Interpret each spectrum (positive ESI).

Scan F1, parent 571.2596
Mz=75.044; abundance=7; annotation=C3H7O2+,
Mz=81.034; abundance=6; annotation=C5H5O+,
Mz=85.028; abundance=8; annotation=C4H5O2+,
Mz=95.049; abundance=21; annotation=C6H7O+,
Mz=99.044; abundance=27; annotation=C5H7O2+,
Mz=109.028; abundance=8; annotation=C6H5O2+,
Mz=111.044; abundance=5; annotation=C6H7O2+,
Mz=113.060; abundance=5; annotation=C6H9O2+,
Mz=125.060; abundance=13; annotation=C7H9O2+,
Mz=127.075; abundance=8; annotation=C7H11O2+,
Mz=141.055; abundance=16; annotation=C7H9O3+,
Mz=155.070; abundance=100; annotation=C8H11O3+,
Mz=159.066; abundance=5; annotation=C7H11O4+,
Mz=173.081; abundance=13; annotation=C8H13O4+
Interpretation: Tentative composition C24H43O15+. Estimated probability 0.82. Observed at 331 s.

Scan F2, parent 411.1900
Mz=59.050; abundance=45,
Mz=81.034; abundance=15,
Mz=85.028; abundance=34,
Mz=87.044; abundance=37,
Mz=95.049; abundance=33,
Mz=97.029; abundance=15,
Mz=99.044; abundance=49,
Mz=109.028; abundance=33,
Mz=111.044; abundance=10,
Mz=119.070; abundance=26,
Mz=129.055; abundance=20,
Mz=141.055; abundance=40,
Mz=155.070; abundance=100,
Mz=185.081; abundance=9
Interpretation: Low-mass fragments fit 119.070 C5H11O3+, 97.029 C5H5O2+, 87.044 C4H7O2+, 85.028 C4H5O2+, 81.034 C5H5O+, 59.050 C3H7O+. Tentative formulas, best first: C23H27N2O5+ (score 0.16, explains 100%). Observed at 331 s.

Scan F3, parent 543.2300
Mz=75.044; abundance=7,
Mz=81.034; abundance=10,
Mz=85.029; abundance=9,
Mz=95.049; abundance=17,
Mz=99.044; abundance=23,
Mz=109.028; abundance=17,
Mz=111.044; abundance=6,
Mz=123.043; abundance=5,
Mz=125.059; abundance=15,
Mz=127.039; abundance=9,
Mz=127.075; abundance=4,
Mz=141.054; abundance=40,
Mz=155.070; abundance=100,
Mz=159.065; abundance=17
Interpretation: Low-mass fragments fit 85.029 C4H5O2+, 81.034 C5H5O+, 75.044 C3H7O2+. Observed at 332 s.

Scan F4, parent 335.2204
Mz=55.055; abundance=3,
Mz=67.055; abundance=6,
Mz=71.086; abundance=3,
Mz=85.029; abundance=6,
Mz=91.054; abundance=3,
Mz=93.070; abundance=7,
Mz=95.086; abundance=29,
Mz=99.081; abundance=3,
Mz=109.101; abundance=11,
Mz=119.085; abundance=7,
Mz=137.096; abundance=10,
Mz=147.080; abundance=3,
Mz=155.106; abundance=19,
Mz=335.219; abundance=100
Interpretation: Tentative formulas, best first: C20H31O4+ (score 0.63, explains 91%). If C20H31O4+: fragments: 155.106 C9H15O2+, 147.080 C10H11O+, 137.096 C9H13O+, 119.085 C9H11+, 109.101 C8H13+, 99.081 C6H11O+, 95.086 C7H11+, 93.070 C7H9+, 91.054 C7H7+, 85.029 C4H5O2+, 71.086 C5H11+, 67.055 C5H7+, 55.055 C4H7+. Observed at 332 s.

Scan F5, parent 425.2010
Mz=59.050; abundance=51; annotation=C3H7O+,
Mz=85.029; abundance=13; annotation=C4H5O2+,
Mz=87.044; abundance=44; annotation=C4H7O2+,
Mz=95.049; abundance=21; annotation=C6H7O+,
Mz=99.044; abundance=42; annotation=C5H7O2+,
Mz=109.028; abundance=21; annotation=C6H5O2+,
Mz=119.070; abundance=44; annotation=C5H11O3+,
Mz=125.060; abundance=14; annotation=C7H9O2+,
Mz=127.039; abundance=13; annotation=C6H7O3+,
Mz=127.075; abundance=12; annotation=C7H11O2+,
Mz=141.055; abundance=38; annotation=C7H9O3+,
Mz=155.070; abundance=100; annotation=C8H11O3+,
Mz=185.081; abundance=14; annotation=C9H13O4+,
Mz=199.096; abundance=21; annotation=C10H15O4+
Interpretation: Tentative composition C18H33O11+. Estimated probability 0.71. Observed at 332 s.

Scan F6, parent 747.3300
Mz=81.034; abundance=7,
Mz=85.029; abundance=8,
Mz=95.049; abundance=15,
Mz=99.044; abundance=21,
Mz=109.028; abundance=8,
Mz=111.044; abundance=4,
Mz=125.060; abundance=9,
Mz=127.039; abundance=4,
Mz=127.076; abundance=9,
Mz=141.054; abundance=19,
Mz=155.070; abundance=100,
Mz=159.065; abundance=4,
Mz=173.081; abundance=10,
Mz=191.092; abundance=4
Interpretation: Low-mass fragments fit 127.076 C7H11O2+, 85.029 C4H5O2+, 81.034 C5H5O+. Tentative formulas, best first: C49H47O7+ (score 0.20, explains 95%). Observed at 333 s.

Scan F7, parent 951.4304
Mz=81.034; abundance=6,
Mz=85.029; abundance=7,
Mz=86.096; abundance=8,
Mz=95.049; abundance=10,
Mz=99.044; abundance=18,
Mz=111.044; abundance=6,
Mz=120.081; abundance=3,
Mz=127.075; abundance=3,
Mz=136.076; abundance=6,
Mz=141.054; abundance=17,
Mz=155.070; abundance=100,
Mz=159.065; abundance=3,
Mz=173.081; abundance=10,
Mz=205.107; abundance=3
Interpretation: Low-mass fragments fit 86.096 C5H12N+, 85.029 C4H5O2+. Observed at 333 s.

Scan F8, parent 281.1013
Mz=57.034; abundance=12; annotation=C3H5O+,
Mz=69.034; abundance=41; annotation=C4H5O+,
Mz=71.086; abundance=9; annotation=C5H11+,
Mz=81.034; abundance=10; annotation=C5H5O+,
Mz=83.049; abundance=8; annotation=C5H7O+,
Mz=85.029; abundance=7; annotation=C4H5O2+,
Mz=95.049; abundance=10; annotation=C6H7O+,
Mz=95.085; abundance=12; annotation=C7H11+,
Mz=107.086; abundance=59; annotation=C8H11+,
Mz=109.028; abundance=27; annotation=C6H5O2+,
Mz=111.044; abundance=11; annotation=C6H7O2+,
Mz=121.100; abundance=7,
Mz=135.080; abundance=100; annotation=C9H11O+,
Mz=139.039; abundance=23; annotation=C7H7O3+
Interpretation: Tentative composition C14H17O6+. Estimated probability 0.81. Observed at 334 s.

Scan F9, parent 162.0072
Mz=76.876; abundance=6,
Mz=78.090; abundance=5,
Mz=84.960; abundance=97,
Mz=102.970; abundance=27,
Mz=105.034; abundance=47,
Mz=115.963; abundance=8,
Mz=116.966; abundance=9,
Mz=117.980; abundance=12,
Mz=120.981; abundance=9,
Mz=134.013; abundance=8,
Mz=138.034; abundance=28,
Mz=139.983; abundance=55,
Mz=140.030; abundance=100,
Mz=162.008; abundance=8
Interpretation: Likely inorganic or metal-containing ion. A better scan would help confirm this. Estimated probability 0.78. Observed at 335 s.

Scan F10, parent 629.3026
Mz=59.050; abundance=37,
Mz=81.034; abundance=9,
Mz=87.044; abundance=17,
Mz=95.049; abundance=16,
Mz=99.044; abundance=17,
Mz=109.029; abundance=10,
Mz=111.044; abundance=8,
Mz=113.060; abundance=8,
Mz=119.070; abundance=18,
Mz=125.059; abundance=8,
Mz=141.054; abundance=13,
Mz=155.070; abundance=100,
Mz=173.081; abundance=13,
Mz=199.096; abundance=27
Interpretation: Low-mass fragments fit 119.070 C5H11O3+, 109.029 C6H5O2+, 87.044 C4H7O2+, 81.034 C5H5O+, 59.050 C3H7O+. Observed at 336 s.

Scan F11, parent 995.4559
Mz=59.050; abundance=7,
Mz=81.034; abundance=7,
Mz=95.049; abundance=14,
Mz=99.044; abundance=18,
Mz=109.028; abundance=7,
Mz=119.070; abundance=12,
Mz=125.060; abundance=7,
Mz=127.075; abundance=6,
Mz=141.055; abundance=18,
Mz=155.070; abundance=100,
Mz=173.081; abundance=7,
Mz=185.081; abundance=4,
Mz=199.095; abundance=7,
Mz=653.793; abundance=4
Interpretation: Low-mass fragments fit 119.070 C5H11O3+, 81.034 C5H5O+, 59.050 C3H7O+. Observed at 336 s.

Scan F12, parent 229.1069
Mz=50.920; abundance=2,
Mz=59.050; abundance=20; annotation=C3H7O+,
Mz=61.964; abundance=3,
Mz=73.029; abundance=3,
Mz=81.034; abundance=14; annotation=C5H5O+,
Mz=103.075; abundance=19; annotation=C5H11O2+,
Mz=109.028; abundance=100; annotation=C6H5O2+,
Mz=153.054; abundance=4,
Mz=181.800; abundance=3
Interpretation: [M+H]+ of C11H16O5, probably 5-[2-(2-methoxyethoxy)ethoxymethyl]furan-2-carbaldehyde, COCCOCCOCc1ccc(C=O)o1. Estimated probability 0.76. Observed at 337 s.
Chance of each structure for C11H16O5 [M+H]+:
5-[2-(2-methoxyethoxy)ethoxymethyl]furan-2-carbaldehyde, COCCOCCOCc1ccc(C=O)o1, p=76%
something else, p=24%

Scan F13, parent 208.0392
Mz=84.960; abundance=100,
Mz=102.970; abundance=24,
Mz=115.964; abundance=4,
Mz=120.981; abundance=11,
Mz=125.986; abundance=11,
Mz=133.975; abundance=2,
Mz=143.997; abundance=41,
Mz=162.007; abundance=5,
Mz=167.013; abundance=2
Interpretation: Likely calcium adduct ion: CaC7H10N3O2+. Estimated probability 0.80. Observed at 338 s.

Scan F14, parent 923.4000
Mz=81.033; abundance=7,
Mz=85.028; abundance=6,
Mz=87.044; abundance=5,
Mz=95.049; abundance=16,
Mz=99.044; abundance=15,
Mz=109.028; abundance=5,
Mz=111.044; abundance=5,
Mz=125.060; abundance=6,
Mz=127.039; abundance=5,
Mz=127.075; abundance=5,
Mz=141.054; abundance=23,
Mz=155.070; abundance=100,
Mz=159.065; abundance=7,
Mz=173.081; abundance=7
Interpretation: Low-mass fragments fit 111.044 C6H7O2+, 87.044 C4H7O2+, 85.028 C4H5O2+. Observed at 338 s.

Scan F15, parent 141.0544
Mz=53.039; abundance=7; annotation=C4H5+,
Mz=71.049; abundance=6; annotation=C4H7O+,
Mz=72.937; abundance=6,
Mz=81.034; abundance=38; annotation=C5H5O+,
Mz=90.948; abundance=4,
Mz=109.028; abundance=100; annotation=C6H5O2+,
Mz=110.032; abundance=4,
Mz=112.087; abundance=6,
Mz=113.060; abundance=19; annotation=C6H9O2+,
Mz=113.964; abundance=14,
Mz=116.972; abundance=8,
Mz=118.967; abundance=4,
Mz=131.974; abundance=7,
Mz=141.055; abundance=14; annotation=C7H9O3+ precursor
Interpretation: C7H9O3+; most likely C7H8O3 as [M+H]+. No structure assigned. Estimated probability 0.81. Observed at 340 s.

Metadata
Source: Homo sapiens
Acquired on: Q Exactive
Study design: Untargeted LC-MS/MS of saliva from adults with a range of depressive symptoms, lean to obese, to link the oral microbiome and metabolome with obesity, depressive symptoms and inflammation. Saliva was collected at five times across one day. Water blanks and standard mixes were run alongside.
Sample: time: 12:00 h; material: saliva; extract: 80% methanol
Data set: SEED - Saliva Dataset
MassIVE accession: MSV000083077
